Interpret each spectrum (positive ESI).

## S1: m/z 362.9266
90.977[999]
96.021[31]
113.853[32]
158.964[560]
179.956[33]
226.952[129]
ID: Probably not a sample metabolite as such: salt cluster ion, C5H5O10Na6+. tR 10.5 min.

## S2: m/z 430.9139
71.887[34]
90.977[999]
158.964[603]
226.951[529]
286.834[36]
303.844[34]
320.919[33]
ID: Probably not a sample metabolite as such: salt cluster ion, C6H6O12Na7+. tR 11.3 min.

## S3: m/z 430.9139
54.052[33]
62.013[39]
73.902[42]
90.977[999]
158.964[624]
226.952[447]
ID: Probably not a sample metabolite as such: salt cluster ion, C6H6O12Na7+. tR 9.8 min.

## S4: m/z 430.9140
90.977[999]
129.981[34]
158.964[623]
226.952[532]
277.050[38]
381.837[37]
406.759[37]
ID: Probably not a sample metabolite as such: salt cluster ion, C6H6O12Na7+. tR 10.5 min.

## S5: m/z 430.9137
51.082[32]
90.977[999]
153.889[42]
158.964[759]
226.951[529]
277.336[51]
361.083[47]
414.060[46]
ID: Probably not a sample metabolite as such: salt cluster ion, C6H6O12Na7+. tR 9.4 min.

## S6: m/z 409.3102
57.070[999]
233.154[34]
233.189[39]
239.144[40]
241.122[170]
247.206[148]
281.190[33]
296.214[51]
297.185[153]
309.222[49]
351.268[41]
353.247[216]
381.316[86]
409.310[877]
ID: Likely formula C28H40O2 ([M+H]+, ion C28H41O2+). tR 9.9 min.
Structure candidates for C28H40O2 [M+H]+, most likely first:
- CC(C)(C)C1=CC(=C2C=C(C(C)(C)C)C(=O)C(C(C)(C)C)=C2)C=C(C(C)(C)C)C1=O, p=48%
- CC(C)(C)C1=CC(=C2C=C(C(C)(C)C)C=C(C(C)(C)C)C2=O)C(=O)C(C(C)(C)C)=C1, p=8%
- CC(C)(C)C1=CC(=O)C=C(C(C)(C)C)C1=C1C(C(C)(C)C)=CC(=O)C=C1C(C)(C)C, p=5%
- CC(C)(C)C1=CC(=C2C=C(C(C)(C)C)C(=O)C(C(C)(C)C)=C2)C(=O)C(C(C)(C)C)=C1, p=5%
- CC(C)CC1=CC(=C2C=C(C(C)(C)C)C(=O)C(C(C)(C)C)=C2)C=C(CC(C)C)C1=O, p=4%
- other, p=30%
Peak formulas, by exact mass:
- 409.310 C28H41O2+ precursor
- 381.316 C27H41O+ (CO lost)
- 353.247 C24H33O2+ (C4H8 lost)
- 351.268 C25H35O+ (C3H6O lost)
- 309.222 C22H29O+
- 297.185 C20H25O2+
- 247.206 C17H27O+
- 241.122 C16H17O2+
- 239.144 C17H19O+
- 57.070 C4H9+

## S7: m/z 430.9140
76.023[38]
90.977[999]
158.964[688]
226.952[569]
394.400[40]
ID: Probably not a sample metabolite as such: salt cluster ion, C6H6O12Na7+. tR 10.2 min.

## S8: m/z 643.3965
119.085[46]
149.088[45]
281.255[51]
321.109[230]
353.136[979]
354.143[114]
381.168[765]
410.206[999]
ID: Candidate ion formulas, none certain: C39H56NaO6+ (90% of fragment height). tR 9.3 min.

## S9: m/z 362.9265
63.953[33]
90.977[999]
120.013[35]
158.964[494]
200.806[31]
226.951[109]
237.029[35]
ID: Probably not a sample metabolite as such: salt cluster ion, C5H5O10Na6+. tR 11.2 min.

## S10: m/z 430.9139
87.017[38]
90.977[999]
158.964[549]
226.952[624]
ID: Probably not a sample metabolite as such: salt cluster ion, C6H6O12Na7+. tR 10.9 min.

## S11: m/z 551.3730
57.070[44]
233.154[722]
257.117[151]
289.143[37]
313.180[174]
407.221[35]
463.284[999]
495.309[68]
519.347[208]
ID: Likely formula C35H50O5 ([M+H]+, ion C35H51O5+). tR 9.0 min.
Peak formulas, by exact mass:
- 519.347 C34H47O4+ (CH4O lost)
- 495.309 C31H43O5+ (C4H8 lost)
- 463.284 C30H39O4+ (C5H12O lost)
- 313.180 C20H25O3+
- 257.117 C16H17O3+
- 233.154 C15H21O2+
- 57.070 C4H9+

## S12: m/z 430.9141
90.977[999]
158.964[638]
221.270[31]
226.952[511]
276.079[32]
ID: Probably not a sample metabolite as such: salt cluster ion, C6H6O12Na7+. tR 9.0 min.

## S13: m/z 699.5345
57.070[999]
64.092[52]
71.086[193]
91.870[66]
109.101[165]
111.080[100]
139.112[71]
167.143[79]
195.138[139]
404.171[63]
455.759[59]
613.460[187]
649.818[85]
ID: Candidate ion formulas, none certain: C47H71O4+ (73% of fragment height). If right, neutral C47H70O4, [M+H]+. If C47H71O4+: peaks explained: 613.460 C42H61O3+, 195.138 C12H19O2+, 167.143 C11H19O+, 139.112 C9H15O+, 111.080 C7H11O+, 109.101 C8H13+, 71.086 C5H11+, 57.070 C4H9+. tR 10.2 min.

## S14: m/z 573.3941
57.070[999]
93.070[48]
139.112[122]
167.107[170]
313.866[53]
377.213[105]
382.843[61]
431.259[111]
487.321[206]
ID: Tentative composition C38H53O4+. tR 9.5 min.
Peak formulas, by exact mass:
- 487.321 C33H43O3+ (C5H10O lost)
- 431.259 C29H35O3+
- 167.107 C10H15O2+
- 139.112 C9H15O+
- 93.070 C7H9+
- 57.070 C4H9+

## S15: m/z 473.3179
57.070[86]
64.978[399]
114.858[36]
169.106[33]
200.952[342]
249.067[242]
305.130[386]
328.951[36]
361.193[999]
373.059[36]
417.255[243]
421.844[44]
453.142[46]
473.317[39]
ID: Likely formula C29H45O3P ([M+H]+, ion C29H46O3P+). Class: Benzene and substituted derivatives. tR 9.1 min.
Structure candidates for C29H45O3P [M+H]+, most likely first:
- CC(C)(C)c1ccc(OP(C)(=O)Oc2ccc(C(C)(C)C)cc2C(C)(C)C)c(C(C)(C)C)c1, p=25%
- bis(2,4-ditert-butylphenyl) methyl phosphite, COP(Oc1ccc(C(C)(C)C)cc1C(C)(C)C)Oc1ccc(C(C)(C)C)cc1C(C)(C)C, p=14%
- Cc1cc(C(C)(C)C)c(OP(O)Oc2ccc(C(C)(C)C)cc2C(C)(C)C)c(C(C)(C)C)c1, p=11%
- other, p=50%
Peak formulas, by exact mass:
- 473.317 C29H46O3P+ precursor
- 417.255 C25H38O3P+ (C4H8 lost)
- 361.193 C21H30O3P+
- 305.130 C17H22O3P+
- 249.067 C13H14O3P+
- 57.070 C4H9+

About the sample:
Source given for the study: environmental samples
Instrument: Q Exactive
Sample: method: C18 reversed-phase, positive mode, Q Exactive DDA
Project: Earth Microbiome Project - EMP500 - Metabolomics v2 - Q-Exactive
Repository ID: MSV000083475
